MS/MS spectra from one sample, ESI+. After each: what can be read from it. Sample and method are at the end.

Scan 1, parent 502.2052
502.2048, 100 precursor
232.0707, 63 C11H13NaO4+•
233.0769, 20
292.1151, 19 C13H19NNaO5+
262.1047, 14 C12H17NNaO4+
248.0892, 5 C11H15NNaO4+
217.0474, 4 C10H10NaO4+
293.1183, 3
Interpretation: Likely formula C24H33NO9 ([M+Na]+, ion C24H33NNaO9+). Estimated probability 0.78. Elutes at 2.4 min.
Ranked candidates for C24H33NO9 [M+Na]+: COc1cc(C(NCCO)C(CO)Oc2c(OC)cc(C=CCO)cc2OC)cc(OC)c1O (in silico) 0.20; not listed 0.80

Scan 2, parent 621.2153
287.0546, 100 C15H11O6+
621.2156, 54 precursor
288.0581, 21
232.0707, 17 C11H13NaO4+•
140.0682, 14
185.0421, 6 C6H10NaO5+
233.0781, 6 C11H14NaO4+
Interpretation: Likely formula C28H38O14 ([M+Na]+, ion C28H38NaO14+). Estimated probability 0.99. Elutes at 2.4 min.
Ranked candidates for C28H38O14 [M+Na]+: COc1cc(C(O)C(COC2OC(CO)C(O)C(O)C2O)Oc2c(OC)cc(CC=CO)cc2OC)cc(OC)c1O 0.10; COc1cc(C(OC2OC(CO)C(O)C(O)C2O)C(CO)Oc2c(OC)cc(C=CCO)cc2OC)cc(OC)c1O 0.09; COc1cc(C=CCO)cc(OC)c1OC(CO)C(O)c1cc(OC)c(OC2OC(CO)C(O)C(O)C2O)c(OC)c1 0.04; not listed 0.77

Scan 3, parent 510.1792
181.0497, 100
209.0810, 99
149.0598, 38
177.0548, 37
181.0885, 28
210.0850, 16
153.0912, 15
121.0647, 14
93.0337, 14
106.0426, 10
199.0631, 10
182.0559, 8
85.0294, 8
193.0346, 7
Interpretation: By mass alone: 121.0647 C8H9O+, 93.0337 C6H5O+. Elutes at 2.4 min.

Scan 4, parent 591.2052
591.2047, 100 precursor
232.0707, 26 C11H13NaO4+•
185.0422, 11 C6H10NaO5+
201.0369, 6 C6H10NaO6+
89.0598, 5 C4H9O2+
113.0209, 5 C3H6NaO3+
381.1160, 5 C16H22NaO9+
233.0752, 5
95.0104, 4 C3H4NaO2+
407.1317, 4 C18H24NaO9+ (C9H12O4 lost)
203.0523, 4 C6H12NaO6+
365.1212, 3 C16H22NaO8+
133.0861, 3 C6H13O3+
217.0477, 2 C10H10NaO4+
Interpretation: Likely formula C27H36O13 ([M+Na]+, ion C27H36NaO13+). Estimated probability 0.99. Elutes at 2.4 min.
Ranked candidates for C27H36O13 [M+Na]+: Citrusin B, COc1cc(C(O)C(CO)Oc2c(OC)cc(C=CCO)cc2OC)ccc1OC1OC(CO)C(O)C(O)C1O 0.06; COc1cc(C(O)C(COC2OC(CO)C(O)C(O)C2O)Oc2c(OC)cc(C=CCO)cc2OC)ccc1O 0.05; Guaiacylglycerol beta-sinapyl ether 7-O-glucoside, COc1cc(C(OC2OC(CO)C(O)C(O)C2O)C(CO)Oc2c(OC)cc(C=CCO)cc2OC)ccc1O 0.05; not listed 0.84

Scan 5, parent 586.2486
209.0809, 100 C11H13O4+
149.0598, 48 C9H9O2+
177.0547, 48 C10H9O3+
181.0858, 39 C10H13O3+
211.0971, 21 C11H15O4+
163.0756, 17 C10H11O2+
121.0649, 16 C8H9O+
137.0597, 15 C8H9O2+
212.0996, 15
167.0700, 14 C9H11O3+
210.0842, 14
93.0335, 13 C6H5O+
153.0908, 13 C9H13O2+
131.0492, 10 C9H7O+
Interpretation: [M+NH4]+ of C27H36O13; a weak lead is Citrusin B, COc1cc(C(O)C(CO)Oc2c(OC)cc(C=CCO)cc2OC)ccc1OC1OC(CO)C(O)C(O)C1O or something close to it. Estimated probability 0.52. Elutes at 2.4 min.
Ranked candidates for C27H36O13 [M+NH4]+: Citrusin B, COc1cc(C(O)C(CO)Oc2c(OC)cc(C=CCO)cc2OC)ccc1OC1OC(CO)C(O)C(O)C1O 0.29; Guaiacylglycerol beta-sinapyl ether 7-O-glucoside, COc1cc(C(OC2OC(CO)C(O)C(O)C2O)C(CO)Oc2c(OC)cc(C=CCO)cc2OC)ccc1O 0.11; COc1cc(C(O)C(CO)Oc2c(OC)cc(C=CCOC3OC(CO)C(O)C(O)C3O)cc2OC)ccc1O 0.03; not listed 0.57

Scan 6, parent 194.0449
166.0500, 100 C8H8NO3+ (CO lost)
177.0547, 13
194.0449, 13 precursor
135.0441, 12 C8H7O2+ (CHNO2 lost)
110.0601, 11 C6H8NO+ (C3O3 lost)
167.0535, 10
145.0285, 8
95.0492, 8 C6H7O+ (C3HNO3 lost)
122.0601, 5 C7H8NO+ (C2O3 lost)
178.0491, 4
123.0441, 4 C7H7O2+ (C2HNO2 lost)
Interpretation: Ion formula C9H8NO4+; adduct and structure open. Estimated probability 1.00. Elutes at 2.4 min.
Ranked candidates: DIMBOA, COc1ccc2c(c1)OC(O)C(=O)N2O as [M+H-H2O]+ 0.30; 6-methoxy-2-oxo-1,3-benzoxazole-3-carbaldehyde, COc1ccc2c(c1)oc(=O)n2C=O as [M+H]+ 0.05; not listed 0.65

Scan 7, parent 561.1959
561.1942, 100 precursor
232.0706, 25 C11H13NaO4+•
194.0447, 14
237.1100, 14 C11H18NaO4+
133.0863, 12 C6H13O3+
177.0547, 12 C10H9O3+
185.0449, 10 C8H9O5+
399.1696, 10
127.0404, 8
121.0294, 7 C7H5O2+
369.0807, 4
201.0397, 4 C8H9O6+
167.0725, 4
351.1100, 4
Interpretation: Best ion formula, uncertain: C26H34NaO12+. This scan alone may not settle the call. Estimated probability 0.82. Elutes at 2.4 min.

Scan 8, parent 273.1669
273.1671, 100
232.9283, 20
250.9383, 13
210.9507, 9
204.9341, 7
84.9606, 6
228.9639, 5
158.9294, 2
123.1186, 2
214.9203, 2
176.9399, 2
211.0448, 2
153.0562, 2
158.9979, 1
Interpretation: Best ion formula, uncertain: C12H26NaO5+. This ion alone may not settle the call. Elutes at 2.5 min.

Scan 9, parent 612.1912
151.0391, 100 C8H7O3+
211.0966, 71 C11H15O4+
121.0285, 54 C7H5O2+
207.0653, 42 C11H11O4+
181.0859, 31 C10H13O3+
167.0704, 30 C9H11O3+
303.0494, 17 C15H11O7+
105.0336, 15 C7H5O+
175.0392, 14 C10H7O3+
177.0549, 12 C10H9O3+
249.0758, 11 C13H13O5+
169.0495, 10 C8H9O4+
265.0708, 10 C13H13O6+
149.0599, 9 C9H9O2+
Interpretation: [M+NH4]+ of C27H30O15; a weak lead is COc1cc2ccc1OC1OC(COC(=O)c3ccc(cc3)OC3OC(COC2=O)C(O)C(O)C3O)C(O)C(O)C1O or something close to it. Estimated probability 0.65. Elutes at 2.5 min.
Ranked candidates for C27H30O15 [M+NH4]+: COc1cc2ccc1OC1OC(COC(=O)c3ccc(cc3)OC3OC(COC2=O)C(O)C(O)C3O)C(O)C(O)C1O 0.65; not listed 0.35

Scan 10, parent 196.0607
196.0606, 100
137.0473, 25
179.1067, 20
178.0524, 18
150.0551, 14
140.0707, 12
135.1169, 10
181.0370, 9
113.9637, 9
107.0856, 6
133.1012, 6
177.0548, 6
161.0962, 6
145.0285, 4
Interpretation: Likely formula C9H9NO4 ([M+H]+, ion C9H10NO4+). Elutes at 2.5 min.

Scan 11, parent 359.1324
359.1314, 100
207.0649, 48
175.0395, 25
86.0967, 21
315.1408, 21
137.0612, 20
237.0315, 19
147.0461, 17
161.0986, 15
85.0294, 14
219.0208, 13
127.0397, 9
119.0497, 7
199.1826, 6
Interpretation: By mass alone: 127.0397 C6H7O3+, 86.0967 C5H12N+. Often a marker: 86.0967 (leucine or isoleucine immonium); isomers are possible. Elutes at 2.5 min.

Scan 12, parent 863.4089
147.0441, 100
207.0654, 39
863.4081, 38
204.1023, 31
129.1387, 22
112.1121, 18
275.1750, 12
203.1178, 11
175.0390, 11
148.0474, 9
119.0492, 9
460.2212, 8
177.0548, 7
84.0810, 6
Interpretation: By mass alone: 129.1387 C7H17N2+, 112.1121 C7H14N+, 84.0810 C5H10N+. Elutes at 2.5 min.

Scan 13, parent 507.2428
345.1886, 100 C15H30NaO7+ (C6H10O5 lost)
273.1670, 30 C12H26NaO5+
224.0557, 25
124.0394, 23
346.1920, 20
507.2433, 19 precursor
268.0813, 16
106.0287, 8
196.0605, 6
109.0272, 5
250.0712, 4
Interpretation: Likely formula C21H40O12 ([M+Na]+, ion C21H40NaO12+). Estimated probability 0.87. Elutes at 2.5 min.

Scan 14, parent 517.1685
517.1680, 100 precursor
194.0449, 25
207.0654, 19 C11H11O4+
177.0547, 12 C10H9O3+
251.0886, 11 C11H16NaO5+
250.0811, 8 C11H15NaO5+•
205.0471, 8 C9H10NaO4+
127.0391, 8 C6H7O3+
175.0392, 7 C10H7O3+
309.2270, 5
85.0285, 5 C4H5O2+
289.0676, 5 C13H14NaO6+
117.0910, 5 C6H13O2+
145.0513, 4
Interpretation: Likely formula C24H30O11 ([M+Na]+, ion C24H30NaO11+). This scan alone may not settle the call. Estimated probability 0.92. Elutes at 2.5 min.

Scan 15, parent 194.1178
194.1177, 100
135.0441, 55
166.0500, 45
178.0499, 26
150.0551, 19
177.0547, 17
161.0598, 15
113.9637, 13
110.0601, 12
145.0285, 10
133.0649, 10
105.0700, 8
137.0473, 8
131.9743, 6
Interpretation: Best ion formula, uncertain: C11H16NO2+. Elutes at 2.5 min.

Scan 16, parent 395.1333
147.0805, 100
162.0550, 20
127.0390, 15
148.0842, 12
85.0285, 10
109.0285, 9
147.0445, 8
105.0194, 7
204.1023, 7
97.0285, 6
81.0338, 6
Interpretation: By mass alone: 127.0390 C6H7O3+, 109.0285 C6H5O2+, 97.0285 C5H5O2+, 85.0285 C4H5O2+, 81.0338 C5H5O+. Elutes at 2.6 min.

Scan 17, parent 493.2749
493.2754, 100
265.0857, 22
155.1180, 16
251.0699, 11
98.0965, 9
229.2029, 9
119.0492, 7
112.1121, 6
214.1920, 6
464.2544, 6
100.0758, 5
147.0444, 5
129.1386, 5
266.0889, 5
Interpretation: By mass alone: 155.1180 C8H15N2O+, 129.1386 C7H17N2+, 112.1121 C7H14N+, 100.0758 C5H10NO+, 98.0965 C6H12N+. Elutes at 2.6 min.

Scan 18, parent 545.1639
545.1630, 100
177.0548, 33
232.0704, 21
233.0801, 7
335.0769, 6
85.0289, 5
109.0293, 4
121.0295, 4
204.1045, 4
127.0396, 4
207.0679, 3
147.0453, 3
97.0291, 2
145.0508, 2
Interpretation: By mass alone: 145.0508 C7H5N4+, 127.0396 C6H7O3+, 97.0291 C5H5O2+, 85.0289 C4H5O2+. Elutes at 2.6 min.

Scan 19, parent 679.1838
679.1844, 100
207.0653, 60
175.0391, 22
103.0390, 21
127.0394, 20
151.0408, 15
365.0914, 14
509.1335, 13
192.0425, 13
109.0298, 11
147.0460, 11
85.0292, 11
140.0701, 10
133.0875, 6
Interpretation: By mass alone: 127.0394 C6H7O3+, 103.0390 C4H7O3+. Elutes at 2.6 min.

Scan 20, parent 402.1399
85.0285, 100 C4H5O2+
127.0390, 99 C6H7O3+
105.0183, 64 C3H5O4+
97.0285, 60 C5H5O2+
145.0496, 46 C6H9O4+
109.0297, 40
159.0290, 36 C6H7O5+
87.0077, 27 C3H3O3+
108.0456, 26
231.0498, 23 C9H11O7+ (C8H13NO3 lost)
99.0441, 22 C5H7O2+
126.0550, 16
81.0337, 14 C5H5O+
248.0761, 13 C9H14NO7+ (C8H10O3 lost)
Interpretation: Likely formula C17H20O10 ([M+NH4]+, ion C17H24NO10+). Estimated probability 0.71. Elutes at 2.6 min.

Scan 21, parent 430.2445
216.1231, 100 C10H18NO4+
159.0656, 29 C7H11O4+
430.2457, 28 precursor
147.0825, 28
89.0600, 26 C4H9O2+
180.9958, 22
123.1169, 20 C9H15+
133.0860, 19 C6H13O3+
127.0393, 17 C6H7O3+
85.0294, 12 C4H5O2+
99.0451, 11 C5H7O2+
217.1290, 11
115.0403, 10
81.0708, 9 C6H9+
Interpretation: Best ion formula, uncertain: C21H36NO8+. Estimated probability 0.68. Elutes at 2.6 min.
Ranked candidates for C21H35NO8 [M+H]+: COC(=O)CCC(=O)OCCN1C(C)(C)CC(OC(=O)CCC(=O)OC)CC1(C)C 0.30; not listed 0.70

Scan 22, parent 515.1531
515.1520, 100 precursor
232.0707, 26 C11H13NaO4+•
305.0623, 9 C13H14NaO7+
233.0775, 9
177.0571, 3
485.1517, 3
217.0506, 3 C12H9O4+
140.0699, 3
127.0406, 3
209.0841, 2
232.0496, 2
162.0563, 1
194.0476, 1
306.0703, 1
Interpretation: Likely formula C24H28O11 ([M+Na]+, ion C24H28NaO11+). Estimated probability 0.86. Elutes at 2.6 min.
Ranked candidates for C24H28O11 [M+Na]+: COc1cc(C=CCO)cc(OC)c1OC1OC(COC(=O)c2ccc(O)cc2)C(O)C(O)C1O (in silico) 0.22; not listed 0.78

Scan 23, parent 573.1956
167.0704, 100 C9H11O3+
573.1954, 66 precursor
211.0765, 40 C14H11O2+
187.0754, 30 C12H11O2+
203.0535, 28 C6H12NaO6+
363.1264, 25 C13H24NaO10+
175.0778, 23
341.1439, 22 C13H25O10+
161.0617, 21
140.0700, 19
231.1414, 18
309.1161, 17 C10H22NaO9+
245.1205, 16
199.0776, 16
Interpretation: Likely formula C27H34O12 ([M+Na]+, ion C27H34NaO12+). This scan alone may not settle the call. Estimated probability 0.81. Elutes at 2.6 min.

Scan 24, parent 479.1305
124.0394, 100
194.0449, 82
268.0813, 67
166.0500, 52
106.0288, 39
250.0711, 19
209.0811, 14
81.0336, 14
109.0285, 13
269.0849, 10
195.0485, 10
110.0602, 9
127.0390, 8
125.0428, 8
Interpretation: By mass alone: 127.0390 C6H7O3+, 124.0394 C6H6NO2+, 110.0602 C6H8NO+, 109.0285 C6H5O2+, 81.0336 C5H5O+. Elutes at 2.6 min.

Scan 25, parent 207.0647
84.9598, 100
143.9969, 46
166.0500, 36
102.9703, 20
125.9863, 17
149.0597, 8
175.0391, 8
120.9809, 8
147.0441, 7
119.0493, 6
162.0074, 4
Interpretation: Reads as calcium adduct ion (CaC5H15N2O4+). Estimated probability 0.87. Elutes at 2.6 min.

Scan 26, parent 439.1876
323.0912, 100 C19H15O5+ (C5H12N2O lost)
439.1859, 96 precursor
422.1599, 77 C24H24NO6+ (NH3 lost)
201.0545, 63 C12H9O3+
256.0607, 36 C14H10NO4+ (C10H17NO2 lost)
324.0955, 23
147.0443, 22 C9H7O2+
423.1616, 22
291.0657, 20 C18H11O4+ (C6H16N2O2 lost)
298.1071, 18 C17H16NO4+ (C7H11NO2 lost)
204.1050, 15
277.1454, 15 C19H19NO+•
202.0595, 13
394.1728, 10
Interpretation: Likely formula C24H26N2O6 ([M+H]+, ion C24H27N2O6+). Estimated probability 0.72. Elutes at 2.7 min.

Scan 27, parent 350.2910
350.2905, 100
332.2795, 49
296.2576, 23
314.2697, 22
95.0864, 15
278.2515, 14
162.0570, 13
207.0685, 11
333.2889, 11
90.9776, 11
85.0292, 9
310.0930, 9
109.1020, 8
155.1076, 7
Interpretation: Tentative formulas, best first: C18H40NO5+ (score 0.82, explains 38%). If right, neutral C18H39NO5, [M+H]+. Assuming C18H40NO5+: fragment formulas: 332.2795 C18H38NO4+, 314.2697 C18H36NO3+, 296.2576 C18H34NO2+, 155.1076 C9H15O2+, 109.1020 C8H13+, 95.0864 C7H11+, 85.0292 C4H5O2+. Precursor loses H2O to 332.2795, 2 H2O to 314.2697. Elutes at 2.7 min.

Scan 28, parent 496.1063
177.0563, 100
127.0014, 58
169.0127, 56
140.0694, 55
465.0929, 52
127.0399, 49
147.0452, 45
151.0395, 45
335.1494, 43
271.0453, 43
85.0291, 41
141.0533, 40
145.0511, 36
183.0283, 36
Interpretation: Ion formula C19H23NNaO13+; adduct and structure open. This ion alone may not settle the call. Elutes at 2.7 min.

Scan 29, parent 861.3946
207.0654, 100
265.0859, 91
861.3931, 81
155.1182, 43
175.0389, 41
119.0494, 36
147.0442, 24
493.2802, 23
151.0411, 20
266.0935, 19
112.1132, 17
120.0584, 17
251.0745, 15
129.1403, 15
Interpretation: By mass alone: 155.1182 C8H15N2O+. Elutes at 2.7 min.

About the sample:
Source: Zea mays
Acquired on: Q-Exactive
Preparation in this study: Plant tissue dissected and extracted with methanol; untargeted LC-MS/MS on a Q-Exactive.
Extract: methanol
Material: corn plant tissue
Treatment: untreated control
Dataset: Corn-Bacillus Interaction V
